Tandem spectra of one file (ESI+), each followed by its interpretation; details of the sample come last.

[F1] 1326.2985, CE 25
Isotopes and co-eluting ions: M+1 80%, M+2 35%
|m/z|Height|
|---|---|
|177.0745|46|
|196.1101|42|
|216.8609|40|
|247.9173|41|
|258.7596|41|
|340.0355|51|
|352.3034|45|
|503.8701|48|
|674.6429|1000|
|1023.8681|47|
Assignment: Ion formula probably C84H170N2NaO6+. This ion alone may not settle the call. Much of the strong signal is not assigned to this ion. It comes off at 14.4 min.

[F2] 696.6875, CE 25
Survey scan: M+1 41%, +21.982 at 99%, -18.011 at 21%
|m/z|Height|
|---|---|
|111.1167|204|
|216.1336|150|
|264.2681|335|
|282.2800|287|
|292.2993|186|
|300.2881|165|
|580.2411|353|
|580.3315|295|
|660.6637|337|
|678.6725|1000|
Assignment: Ion formula probably C44H90NO4+. The call may need more than this one scan. It comes off at 14.5 min.

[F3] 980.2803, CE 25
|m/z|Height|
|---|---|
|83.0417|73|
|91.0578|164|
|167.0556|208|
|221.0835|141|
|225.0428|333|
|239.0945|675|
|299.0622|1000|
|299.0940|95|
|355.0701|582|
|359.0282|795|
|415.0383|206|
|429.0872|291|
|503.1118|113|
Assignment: Reads as siloxane background ion. Confidence 0.95. It comes off at 14.5 min.

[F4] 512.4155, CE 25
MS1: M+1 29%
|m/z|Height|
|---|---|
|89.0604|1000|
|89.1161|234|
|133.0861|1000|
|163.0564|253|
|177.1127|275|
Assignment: C26H58NO8+; most likely C26H54O8 as [M+NH4]+. No structure assigned. Confidence 0.75. It comes off at 14.6 min.
Chance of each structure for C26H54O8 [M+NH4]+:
- 35% Dodecylheptaglycol, CCCCCCCCCCCCOCCOCCOCCOCCOCCOCCOCCO
- 65% none of these
Peaks:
- m/z 177.1127 C8H17O4+
- m/z 133.0861 C6H13O3+
- m/z 89.0604 C4H9O2+

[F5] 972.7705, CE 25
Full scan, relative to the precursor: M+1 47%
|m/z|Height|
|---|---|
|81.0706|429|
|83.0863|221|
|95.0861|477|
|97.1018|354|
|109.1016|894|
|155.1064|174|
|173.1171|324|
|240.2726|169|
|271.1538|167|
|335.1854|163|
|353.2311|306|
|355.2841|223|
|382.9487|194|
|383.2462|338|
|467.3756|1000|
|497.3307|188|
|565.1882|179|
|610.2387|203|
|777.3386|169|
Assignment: By mass alone: 109.1016 C8H13+, 97.1018 C7H13+, 95.0861 C7H11+, 83.0863 C6H11+, 81.0706 C6H9+. Formula: undetermined. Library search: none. It comes off at 14.6 min.

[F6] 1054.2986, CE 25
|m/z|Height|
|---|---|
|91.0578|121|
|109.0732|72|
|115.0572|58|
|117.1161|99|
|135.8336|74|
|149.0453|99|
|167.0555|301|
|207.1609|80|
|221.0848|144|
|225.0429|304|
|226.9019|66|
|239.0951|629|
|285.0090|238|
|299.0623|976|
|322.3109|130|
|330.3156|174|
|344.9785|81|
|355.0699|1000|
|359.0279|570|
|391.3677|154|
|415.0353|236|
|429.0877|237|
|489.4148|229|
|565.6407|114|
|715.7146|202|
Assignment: Reads as siloxane background ion. Confidence 0.95. It comes off at 15.0 min.

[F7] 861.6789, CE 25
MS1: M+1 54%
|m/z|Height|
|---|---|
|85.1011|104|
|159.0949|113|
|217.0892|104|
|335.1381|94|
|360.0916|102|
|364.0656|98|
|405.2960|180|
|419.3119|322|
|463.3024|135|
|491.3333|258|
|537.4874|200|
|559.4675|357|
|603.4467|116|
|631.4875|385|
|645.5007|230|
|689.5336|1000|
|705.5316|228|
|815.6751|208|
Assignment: Precursor loses CH2O2 to 815.6751. By mass alone: 85.1011 C6H13+. Formula: undetermined. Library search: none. It comes off at 15.2 min.

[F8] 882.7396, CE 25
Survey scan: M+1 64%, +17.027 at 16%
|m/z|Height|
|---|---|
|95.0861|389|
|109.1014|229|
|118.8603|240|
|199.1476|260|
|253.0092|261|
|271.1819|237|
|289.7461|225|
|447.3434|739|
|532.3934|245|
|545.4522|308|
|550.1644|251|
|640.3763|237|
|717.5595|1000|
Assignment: By mass alone: 109.1014 C8H13+, 95.0861 C7H11+. Formula: undetermined. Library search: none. It comes off at 15.2 min.

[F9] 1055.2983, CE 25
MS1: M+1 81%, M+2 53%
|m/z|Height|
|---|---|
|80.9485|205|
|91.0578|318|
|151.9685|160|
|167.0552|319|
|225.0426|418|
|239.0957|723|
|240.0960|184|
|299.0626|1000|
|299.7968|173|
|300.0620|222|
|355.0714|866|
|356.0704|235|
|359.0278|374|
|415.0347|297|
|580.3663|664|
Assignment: Reads as siloxane background ion. Confidence 0.95. It comes off at 15.3 min.

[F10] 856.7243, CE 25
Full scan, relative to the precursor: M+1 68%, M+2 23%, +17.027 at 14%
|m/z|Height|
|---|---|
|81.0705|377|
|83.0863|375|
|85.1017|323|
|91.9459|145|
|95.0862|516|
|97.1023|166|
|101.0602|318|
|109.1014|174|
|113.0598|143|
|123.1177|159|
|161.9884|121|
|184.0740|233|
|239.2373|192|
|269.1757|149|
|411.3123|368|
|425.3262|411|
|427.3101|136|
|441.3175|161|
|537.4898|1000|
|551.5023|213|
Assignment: By mass alone: 123.1177 C9H15+, 113.0598 C6H9O2+, 109.1014 C8H13+, 101.0602 C5H9O2+, 95.0862 C7H11+, 85.1017 C6H13+, 83.0863 C6H11+, 81.0705 C6H9+. Formula: undetermined. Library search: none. It comes off at 15.4 min.

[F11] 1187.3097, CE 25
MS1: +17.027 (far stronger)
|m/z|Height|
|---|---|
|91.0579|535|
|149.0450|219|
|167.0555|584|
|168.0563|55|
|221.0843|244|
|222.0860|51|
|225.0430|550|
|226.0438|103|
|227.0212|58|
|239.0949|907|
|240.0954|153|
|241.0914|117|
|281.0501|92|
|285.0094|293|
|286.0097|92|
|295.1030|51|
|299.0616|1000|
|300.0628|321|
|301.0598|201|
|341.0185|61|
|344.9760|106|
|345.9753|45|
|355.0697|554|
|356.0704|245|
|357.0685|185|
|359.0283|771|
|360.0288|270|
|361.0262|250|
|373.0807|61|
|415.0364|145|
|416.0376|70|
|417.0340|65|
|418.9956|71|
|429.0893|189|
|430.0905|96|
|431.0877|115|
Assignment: Reads as siloxane background ion. Confidence 0.95. It comes off at 15.5 min.

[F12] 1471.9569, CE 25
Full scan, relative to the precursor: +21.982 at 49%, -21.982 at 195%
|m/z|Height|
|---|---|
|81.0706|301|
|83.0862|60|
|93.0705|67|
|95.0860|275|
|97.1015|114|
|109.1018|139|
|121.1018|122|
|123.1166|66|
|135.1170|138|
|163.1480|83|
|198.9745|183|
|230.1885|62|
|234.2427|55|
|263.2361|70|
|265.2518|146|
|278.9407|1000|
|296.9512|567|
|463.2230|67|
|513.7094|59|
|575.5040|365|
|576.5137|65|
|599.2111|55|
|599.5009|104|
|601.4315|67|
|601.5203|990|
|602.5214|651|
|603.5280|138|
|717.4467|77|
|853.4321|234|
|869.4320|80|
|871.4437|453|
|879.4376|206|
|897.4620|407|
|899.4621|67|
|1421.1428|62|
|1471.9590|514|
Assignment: By mass alone: 135.1170 C10H15+, 121.1018 C9H13+, 109.1018 C8H13+, 97.1015 C7H13+, 95.0860 C7H11+, 93.0705 C7H9+, 83.0862 C6H11+, 81.0706 C6H9+. Formula: undetermined. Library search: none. It comes off at 15.5 min.

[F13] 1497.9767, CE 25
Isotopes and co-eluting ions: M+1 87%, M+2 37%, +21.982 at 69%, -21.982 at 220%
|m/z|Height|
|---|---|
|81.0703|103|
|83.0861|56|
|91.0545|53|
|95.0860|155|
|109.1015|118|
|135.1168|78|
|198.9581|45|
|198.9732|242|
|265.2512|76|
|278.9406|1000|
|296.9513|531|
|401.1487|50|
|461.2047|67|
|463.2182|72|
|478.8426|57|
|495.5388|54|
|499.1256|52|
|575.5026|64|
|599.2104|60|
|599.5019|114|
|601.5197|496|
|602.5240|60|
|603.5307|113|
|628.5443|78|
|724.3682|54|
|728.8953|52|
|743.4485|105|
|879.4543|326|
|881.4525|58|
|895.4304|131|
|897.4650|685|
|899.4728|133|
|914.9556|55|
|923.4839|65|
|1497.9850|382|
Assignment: By mass alone: 109.1015 C8H13+, 95.0860 C7H11+, 91.0545 C7H7+, 83.0861 C6H11+, 81.0703 C6H9+. Formula: undetermined. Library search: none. It comes off at 15.6 min.

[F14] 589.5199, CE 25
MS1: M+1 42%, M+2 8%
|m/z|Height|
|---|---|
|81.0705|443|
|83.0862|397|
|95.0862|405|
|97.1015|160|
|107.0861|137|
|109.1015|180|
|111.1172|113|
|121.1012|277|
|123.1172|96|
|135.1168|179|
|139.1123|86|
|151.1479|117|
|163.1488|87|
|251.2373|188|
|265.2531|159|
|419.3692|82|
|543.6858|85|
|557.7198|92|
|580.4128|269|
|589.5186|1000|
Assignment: Ion formula probably C38H69O4+. It comes off at 15.7 min.
Peaks:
- m/z 589.5186 precursor
- m/z 265.2531 C18H33O+
- m/z 251.2373 C17H31O+
- m/z 163.1488 C12H19+
- m/z 151.1479 C11H19+
- m/z 139.1123 C9H15O+
- m/z 135.1168 C10H15+
- m/z 123.1172 C9H15+
- m/z 121.1012 C9H13+
- m/z 111.1172 C8H15+
- m/z 109.1015 C8H13+
- m/z 107.0861 C8H11+
- m/z 97.1015 C7H13+
- m/z 95.0862 C7H11+
- m/z 83.0862 C6H11+
- m/z 81.0705 C6H9+

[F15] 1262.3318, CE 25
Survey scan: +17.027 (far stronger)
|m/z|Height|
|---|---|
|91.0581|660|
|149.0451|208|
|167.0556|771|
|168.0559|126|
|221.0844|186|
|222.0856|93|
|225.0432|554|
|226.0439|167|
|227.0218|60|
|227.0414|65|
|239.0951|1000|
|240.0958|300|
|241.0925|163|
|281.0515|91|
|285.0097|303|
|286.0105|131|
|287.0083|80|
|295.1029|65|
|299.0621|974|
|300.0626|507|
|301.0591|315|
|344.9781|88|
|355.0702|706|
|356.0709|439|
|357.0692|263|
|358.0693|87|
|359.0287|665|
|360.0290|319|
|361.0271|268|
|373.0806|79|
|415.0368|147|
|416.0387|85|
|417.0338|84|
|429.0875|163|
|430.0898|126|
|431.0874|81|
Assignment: Reads as siloxane background ion. Confidence 0.95. It comes off at 15.8 min.

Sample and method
Acquired on: Thermo Q Exactive Orbitrap
Method: positive ion mode
Run type: pooled QC
Sample metadata: material: Renal cancer cells (RCC4); sample source: Renal cancer cells (RCC4) Factor Value[Ion; chromatography: Reversed phase; ACQUITY UPLC CSH C18 (150 x 2.1mm,1.7um)
Title: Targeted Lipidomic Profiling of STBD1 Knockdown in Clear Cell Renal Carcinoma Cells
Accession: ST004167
